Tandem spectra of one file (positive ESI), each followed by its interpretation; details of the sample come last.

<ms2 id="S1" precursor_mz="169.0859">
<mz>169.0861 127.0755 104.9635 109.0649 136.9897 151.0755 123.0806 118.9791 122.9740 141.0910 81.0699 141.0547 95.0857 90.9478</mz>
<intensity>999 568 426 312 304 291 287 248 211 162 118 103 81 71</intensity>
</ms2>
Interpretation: C9H13O3+; most likely C9H12O3 as [M+H]+. No structure assigned. Retention time: 10.5 min.
Annotated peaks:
- 81.0699 C6H9+ (loss of C3H4O3)
- 95.0857 C7H11+ (loss of C2H2O3)
- 109.0649 C7H9O+ (loss of C2H4O2)
- 123.0806 C8H11O+ (loss of CH2O2)
- 127.0755 C7H11O2+ (loss of C2H2O)
- 141.0547 C7H9O3+ (loss of C2H4)
- 141.0910 C8H13O2+ (loss of CO)
- 151.0755 C9H11O2+ (loss of H2O)
- 169.0861 C9H13O3+ (precursor)
Candidates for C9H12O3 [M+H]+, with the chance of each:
- Epoxyoxophorone, CC1(C)CC(=O)C2OC2(C)C1=O (0.10)
- none of these (0.90)

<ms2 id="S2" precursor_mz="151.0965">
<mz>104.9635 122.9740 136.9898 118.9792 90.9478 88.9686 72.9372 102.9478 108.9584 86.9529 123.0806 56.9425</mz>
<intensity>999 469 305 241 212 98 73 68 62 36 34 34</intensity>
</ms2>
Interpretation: C6H15O4+; most likely C6H14O4 as [M+H]+. No structure assigned. Much of the strong signal is not assigned to this ion. Retention time: 10.5 min.

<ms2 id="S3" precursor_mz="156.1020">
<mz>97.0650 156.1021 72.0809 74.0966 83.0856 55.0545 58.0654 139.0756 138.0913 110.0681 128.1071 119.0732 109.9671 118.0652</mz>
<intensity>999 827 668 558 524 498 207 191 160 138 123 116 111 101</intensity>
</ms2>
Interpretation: [M+H]+ of C8H13NO2, probably Bemegride, CCC1(C)CC(=O)NC(=O)C1. Retention time: 10.5 min.
Annotated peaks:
- 55.0545 C4H7+
- 58.0654 C3H8N+ (loss of C5H6O2)
- 72.0809 C4H10N+ (loss of C4H4O2)
- 74.0966 C4H12N+ (loss of C4H2O2)
- 83.0856 C6H11+ (loss of C2H3NO2)
- 97.0650 C6H9O+ (loss of C2H5NO)
- 119.0732 C8H9N+•
- 128.1071 C7H14NO+ (loss of CO)
- 138.0913 C8H12NO+ (loss of H2O)
- 139.0756 C8H11O2+ (loss of NH3)
- 156.1021 C8H14NO2+ (precursor)
Candidates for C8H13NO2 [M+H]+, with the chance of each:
- Bemegride, CCC1(C)CC(=O)NC(=O)C1 (0.77)
- none of these (0.23)

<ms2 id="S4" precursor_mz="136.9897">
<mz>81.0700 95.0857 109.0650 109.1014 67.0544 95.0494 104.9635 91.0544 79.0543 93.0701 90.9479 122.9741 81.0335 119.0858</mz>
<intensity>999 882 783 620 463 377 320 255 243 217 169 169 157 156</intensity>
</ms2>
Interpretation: Mass differences fit CH4O to 104.9635, C2H6O to 90.9479. No formula scored well. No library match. Retention time: 10.5 min.

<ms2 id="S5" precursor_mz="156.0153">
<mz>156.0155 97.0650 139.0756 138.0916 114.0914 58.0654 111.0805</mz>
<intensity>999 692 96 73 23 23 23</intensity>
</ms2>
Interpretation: No formula scored well. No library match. Retention time: 10.5 min.

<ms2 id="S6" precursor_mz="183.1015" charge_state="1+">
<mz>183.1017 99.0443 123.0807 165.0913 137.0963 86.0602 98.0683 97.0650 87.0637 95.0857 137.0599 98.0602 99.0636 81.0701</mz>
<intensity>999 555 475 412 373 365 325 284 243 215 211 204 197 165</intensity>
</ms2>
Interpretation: C10H15O3+; most likely C10H14O3 as [M+H]+. No structure assigned. Retention time: 10.6 min.
Annotated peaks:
- 81.0701 C6H9+
- 95.0857 C7H11+ (loss of C3H4O3)
- 97.0650 C6H9O+ (loss of C4H6O2)
- 99.0443 C5H7O2+ (loss of C5H8O)
- 123.0807 C8H11O+ (loss of C2H4O2)
- 137.0599 C8H9O2+ (loss of C2H6O)
- 137.0963 C9H13O+ (loss of CH2O2)
- 165.0913 C10H13O2+ (loss of H2O)
- 183.1017 C10H15O3+ (precursor)

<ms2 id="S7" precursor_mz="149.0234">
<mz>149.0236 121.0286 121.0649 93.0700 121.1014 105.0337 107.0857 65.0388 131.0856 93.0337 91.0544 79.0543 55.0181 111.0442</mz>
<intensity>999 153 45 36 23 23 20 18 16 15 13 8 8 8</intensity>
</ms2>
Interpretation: Composition C8H5O3+; not identified further. This scan alone may not settle the call. Retention time: 10.5 min.
Annotated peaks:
- 65.0388 C5H5+ (loss of C3O3)
- 93.0337 C6H5O+ (loss of C2O2)
- 105.0337 C7H5O+ (loss of CO2)
- 121.0286 C7H5O2+ (loss of CO)
- 149.0236 C8H5O3+ (precursor)

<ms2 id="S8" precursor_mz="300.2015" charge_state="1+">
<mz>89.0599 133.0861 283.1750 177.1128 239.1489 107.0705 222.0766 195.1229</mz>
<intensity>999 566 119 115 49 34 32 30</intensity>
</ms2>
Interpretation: [M+NH4]+ of C12H26O7, probably Hexaethylene glycol, OCCOCCOCCOCCOCCOCCO. Retention time: 10.5 min.
Annotated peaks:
- 89.0599 C4H9O2+
- 133.0861 C6H13O3+
- 239.1489 C10H23O6+ (loss of C2H7NO)
- 283.1750 C12H27O7+ (loss of NH3)
Candidates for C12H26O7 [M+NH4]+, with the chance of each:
- Hexaethylene glycol, OCCOCCOCCOCCOCCOCCO (0.80)
- none of these (0.20)

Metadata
Instrument: Q Exactive HF
Extract: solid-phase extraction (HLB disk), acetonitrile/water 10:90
Material: river surface water
Setting: river, Luxembourg monitoring
Method: LC-HRMS Q Exactive HF, positive mode
Dataset: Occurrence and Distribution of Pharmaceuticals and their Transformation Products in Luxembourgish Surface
